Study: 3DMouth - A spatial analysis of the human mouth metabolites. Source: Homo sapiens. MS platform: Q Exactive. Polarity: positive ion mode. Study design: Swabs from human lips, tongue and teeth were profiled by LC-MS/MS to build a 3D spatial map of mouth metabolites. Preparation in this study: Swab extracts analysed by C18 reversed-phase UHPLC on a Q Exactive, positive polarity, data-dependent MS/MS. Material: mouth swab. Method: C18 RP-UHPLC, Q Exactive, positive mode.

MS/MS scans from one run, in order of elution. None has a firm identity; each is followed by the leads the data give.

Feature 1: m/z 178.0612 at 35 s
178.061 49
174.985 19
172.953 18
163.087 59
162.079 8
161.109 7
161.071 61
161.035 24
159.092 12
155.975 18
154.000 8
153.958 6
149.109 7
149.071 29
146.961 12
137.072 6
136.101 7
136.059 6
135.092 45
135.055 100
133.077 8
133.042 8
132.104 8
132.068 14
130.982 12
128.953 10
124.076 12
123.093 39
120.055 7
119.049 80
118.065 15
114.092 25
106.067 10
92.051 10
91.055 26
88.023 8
Composition C8H8N3O2+; not identified further.

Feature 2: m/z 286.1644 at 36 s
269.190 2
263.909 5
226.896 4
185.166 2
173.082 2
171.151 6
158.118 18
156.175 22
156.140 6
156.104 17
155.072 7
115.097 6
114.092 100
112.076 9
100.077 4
Ranked ion formulas (unconfirmed): C14H24NO5+ (score 0.66, explains 53%). Assuming C14H24NO5+: fragment formulas: 158.118 C8H16NO2+, 156.175 C10H22N+, 114.092 C6H12NO+, 112.076 C6H10NO+, 100.077 C5H10NO+. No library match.

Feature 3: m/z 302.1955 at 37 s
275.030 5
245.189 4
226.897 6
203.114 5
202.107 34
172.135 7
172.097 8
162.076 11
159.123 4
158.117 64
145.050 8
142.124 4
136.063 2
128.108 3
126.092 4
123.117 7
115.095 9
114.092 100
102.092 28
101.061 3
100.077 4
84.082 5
Ranked ion formulas (unconfirmed): C15H28NO5+ (score 0.71, explains 72%). Top candidate: [M+H]+ of C15H27NO5. Assuming C15H28NO5+: peaks explained: 202.107 C9H16NO4+, 172.097 C8H14NO3+, 162.076 C6H12NO4+, 158.117 C8H16NO2+, 145.050 C6H9O4+, 126.092 C7H12NO+, 123.117 C9H15+, 114.092 C6H12NO+, 102.092 C5H12NO+, 84.082 C5H10N+. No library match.

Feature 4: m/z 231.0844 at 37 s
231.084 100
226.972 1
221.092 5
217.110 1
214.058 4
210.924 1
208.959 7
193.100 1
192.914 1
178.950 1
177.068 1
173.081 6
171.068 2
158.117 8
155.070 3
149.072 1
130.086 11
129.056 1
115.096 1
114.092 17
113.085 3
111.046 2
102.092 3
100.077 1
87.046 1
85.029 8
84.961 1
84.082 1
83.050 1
Best ion formula, uncertain: C9H12N4NaO2+. A better scan would help confirm this.

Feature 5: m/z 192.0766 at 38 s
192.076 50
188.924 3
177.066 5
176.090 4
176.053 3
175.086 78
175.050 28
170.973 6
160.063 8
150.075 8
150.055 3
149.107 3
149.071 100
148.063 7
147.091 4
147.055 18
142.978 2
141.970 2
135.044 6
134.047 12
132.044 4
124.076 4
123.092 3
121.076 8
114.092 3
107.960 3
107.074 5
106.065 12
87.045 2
C9H10N3O2+; most likely C9H9N3O2 as [M+H]+. No structure assigned. (p = 0.89).
Peak formulas, by exact mass: 106.065: C7H8N+ loss of C2H2N2O2 | 121.076: C7H9N2+ loss of C2HNO2 | 124.076: C7H10NO+ loss of C2N2O | 134.047: C7H6N2O+• | 135.044: C8H7O2+ loss of CH3N3 | 147.055: C8H7N2O+ loss of CH3NO | 149.071: C8H9N2O+ loss of HNCO | 175.050: C9H7N2O2+ loss of NH3 | 192.076: precursor

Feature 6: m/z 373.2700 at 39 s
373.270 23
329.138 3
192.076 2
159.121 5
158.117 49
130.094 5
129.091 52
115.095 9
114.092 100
Ranked ion formulas (unconfirmed): C19H37N2O5+ (score 0.71, explains 70%). Top candidate: [M+H]+ of C19H36N2O5. Assuming C19H37N2O5+: main product ions: 158.117 C8H16NO2+, 129.091 C7H13O2+, 114.092 C6H12NO+. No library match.

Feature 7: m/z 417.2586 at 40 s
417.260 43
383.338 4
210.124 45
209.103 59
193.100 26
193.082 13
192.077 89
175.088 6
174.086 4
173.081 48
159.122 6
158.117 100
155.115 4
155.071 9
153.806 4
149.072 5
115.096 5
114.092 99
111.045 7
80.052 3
By mass alone: 111.045 C6H7O2+. No formula scored well. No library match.

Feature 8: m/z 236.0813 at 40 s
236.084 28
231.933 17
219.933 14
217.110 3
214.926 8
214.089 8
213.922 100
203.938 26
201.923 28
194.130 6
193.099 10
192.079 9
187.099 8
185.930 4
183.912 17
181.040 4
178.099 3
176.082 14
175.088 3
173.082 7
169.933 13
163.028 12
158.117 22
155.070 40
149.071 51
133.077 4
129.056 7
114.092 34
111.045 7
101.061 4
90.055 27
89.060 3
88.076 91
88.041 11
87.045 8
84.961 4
By mass alone: 111.045 C6H7O2+, 90.055 C3H8NO2+, 88.076 C4H10NO+, 88.041 C3H6NO2+. No formula scored well. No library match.

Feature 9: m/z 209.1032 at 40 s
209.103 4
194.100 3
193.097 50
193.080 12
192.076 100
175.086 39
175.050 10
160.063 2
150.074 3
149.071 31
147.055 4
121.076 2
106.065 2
C9H13N4O2+; most likely C9H12N4O2 as [M+H]+. No structure assigned. (p = 0.72).
Peak formulas, by exact mass: 149.071: C8H9N2O+ loss of CH4N2O | 192.076: C9H10N3O2+ loss of NH3 | 209.103: precursor
Candidates for C9H12N4O2 [M+H]+, with the chance of each: [3-(carbamoylamino)-4-methylphenyl]urea, Cc1ccc(NC(N)=O)cc1NC(N)=O: 0.41 | [3-(carbamoylamino)-2-methylphenyl]urea, Cc1c(NC(N)=O)cccc1NC(N)=O: 0.03 | something else: 0.56

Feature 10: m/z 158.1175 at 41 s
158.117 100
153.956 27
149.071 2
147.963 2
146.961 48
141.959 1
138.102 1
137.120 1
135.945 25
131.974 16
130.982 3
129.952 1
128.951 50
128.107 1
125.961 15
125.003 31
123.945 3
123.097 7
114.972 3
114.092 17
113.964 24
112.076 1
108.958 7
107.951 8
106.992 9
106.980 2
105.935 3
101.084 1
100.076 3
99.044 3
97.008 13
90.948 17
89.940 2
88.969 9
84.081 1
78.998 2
Composition C8H16NO2+; not identified further. A better scan would help confirm this. Much of the strong signal is not assigned to this ion.

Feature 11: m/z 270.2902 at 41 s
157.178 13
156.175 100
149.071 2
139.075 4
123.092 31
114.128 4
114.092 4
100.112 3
Best ion formula, uncertain: C16H36N3+. (p = 0.61).
Peak formulas, by exact mass: 156.175: C10H22N+ loss of C6H14N2

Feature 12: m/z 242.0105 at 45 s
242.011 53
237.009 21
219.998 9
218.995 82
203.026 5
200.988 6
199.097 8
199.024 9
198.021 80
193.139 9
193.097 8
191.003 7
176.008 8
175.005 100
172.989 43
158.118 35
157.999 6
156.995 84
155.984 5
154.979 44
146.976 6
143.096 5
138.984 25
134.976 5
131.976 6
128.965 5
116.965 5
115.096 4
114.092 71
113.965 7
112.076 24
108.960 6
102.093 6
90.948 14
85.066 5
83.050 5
Likely iron adduct ion: FeC8H12NO4+. (p = 0.91)

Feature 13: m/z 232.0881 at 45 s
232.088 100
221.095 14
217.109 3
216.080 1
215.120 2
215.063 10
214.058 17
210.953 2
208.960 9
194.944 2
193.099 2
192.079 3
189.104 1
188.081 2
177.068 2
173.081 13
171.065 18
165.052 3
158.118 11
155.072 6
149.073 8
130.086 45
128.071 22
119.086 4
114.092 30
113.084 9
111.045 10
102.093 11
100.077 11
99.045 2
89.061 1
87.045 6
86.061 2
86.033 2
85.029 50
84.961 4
Best ion formula, uncertain: C9H12N4NaO2+. The selected precursor is its M+1 isotope peak. (p = 0.69)

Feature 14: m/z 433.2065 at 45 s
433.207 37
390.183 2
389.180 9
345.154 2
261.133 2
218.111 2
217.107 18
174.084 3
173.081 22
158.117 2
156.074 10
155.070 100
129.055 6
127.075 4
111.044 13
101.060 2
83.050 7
[M+H]+ of C20H32O10; best candidate, uncertain: 1,4,7,14,17,20-hexaoxacyclohexacosane-8,13,21,26-tetrone, O=C1CCCCC(=O)OCCOCCOC(=O)CCCCC(=O)OCCOCCO1. (p = 0.67).
Peak formulas, by exact mass: 83.050: C5H7O+ | 111.044: C6H7O2+ | 127.075: C7H11O2+ | 129.055: C6H9O3+ | 173.081: C8H13O4+ | 217.107: C10H17O5+ | 389.180: C18H29O9+ loss of C2H4O | 433.207: precursor
Candidates for C20H32O10 [M+H]+, with the chance of each: 1,4,7,14,17,20-hexaoxacyclohexacosane-8,13,21,26-tetrone, O=C1CCCCC(=O)OCCOCCOC(=O)CCCCC(=O)OCCOCCO1: 0.67 | something else: 0.33

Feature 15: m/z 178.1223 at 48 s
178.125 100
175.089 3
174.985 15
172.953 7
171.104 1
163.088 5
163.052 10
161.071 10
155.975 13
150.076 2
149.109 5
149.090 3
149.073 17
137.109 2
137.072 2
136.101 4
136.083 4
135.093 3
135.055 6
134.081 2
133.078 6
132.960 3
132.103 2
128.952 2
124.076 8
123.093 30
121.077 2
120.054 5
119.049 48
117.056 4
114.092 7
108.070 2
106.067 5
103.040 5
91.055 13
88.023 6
Precursor loses C3H9N to 119.049. By mass alone: 91.055 C7H7+. No formula scored well. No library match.

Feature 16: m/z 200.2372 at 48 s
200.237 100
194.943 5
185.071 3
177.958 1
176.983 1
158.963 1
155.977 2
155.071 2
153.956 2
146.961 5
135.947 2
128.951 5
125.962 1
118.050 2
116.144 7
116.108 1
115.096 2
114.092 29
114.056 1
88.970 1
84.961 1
Best ion formula, uncertain: C13H30N+.
